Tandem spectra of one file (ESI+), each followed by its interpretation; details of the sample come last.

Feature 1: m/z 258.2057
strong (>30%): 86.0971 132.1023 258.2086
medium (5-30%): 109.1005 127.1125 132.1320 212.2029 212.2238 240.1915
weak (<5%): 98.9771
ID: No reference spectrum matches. No confident formula. By mass alone: 132.1023 C6H14NO2+, 109.1005 C8H13+. Eluted at 227 s.

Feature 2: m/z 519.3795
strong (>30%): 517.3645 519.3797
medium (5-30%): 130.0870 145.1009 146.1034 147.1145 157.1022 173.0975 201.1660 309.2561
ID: Ion formula probably C30H51N2O5+. This scan alone may not settle the call. Eluted at 180 s.

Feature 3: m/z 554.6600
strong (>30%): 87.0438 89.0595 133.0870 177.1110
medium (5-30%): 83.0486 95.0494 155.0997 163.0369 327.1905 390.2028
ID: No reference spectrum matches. No confident formula. By mass alone: 95.0494 C6H7O+, 89.0595 C4H9O2+, 87.0438 C4H7O2+. Eluted at 170 s.

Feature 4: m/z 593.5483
strong (>30%): 265.2497 311.2920 [C20H39O2+]
medium (5-30%): 123.1160 [C9H15+] 247.2440 248.2410 266.2501 312.3005 327.3331 590.5200 590.5557
ID: Ion formula probably C38H73O4+. This scan alone may not settle the call. Eluted at 575 s.

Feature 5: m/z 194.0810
strong (>30%): 76.0385 [C2H6NO2+] 91.0537 [C7H7+] 194.0821 [C10H12NO3+ precursor]
medium (5-30%): 110.0752 119.0481 [C8H7O+] 135.0414 158.0134 164.9395 172.1139 182.9981
ID: [M+H]+ of C10H11NO3; best candidate, uncertain: Phenylacetylglycine, O=C(O)CNC(=O)Cc1ccccc1. This scan alone may not settle the call. Eluted at 121 s.
Candidates for C10H11NO3 [M+H]+, with the chance of each: Phenylacetylglycine, O=C(O)CNC(=O)Cc1ccccc1, p=54% | other, p=46%

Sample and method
Organism: Homo sapiens
Mass spectrometer: maXis
Material: feces
Extract: methanol-water (1:1)
Method: reverse phase C18, ESI positive, maXis II
Clinical group: liver cirrhosis
Study: twin study
Keywords: fecal, NAFLD, twins
Accession: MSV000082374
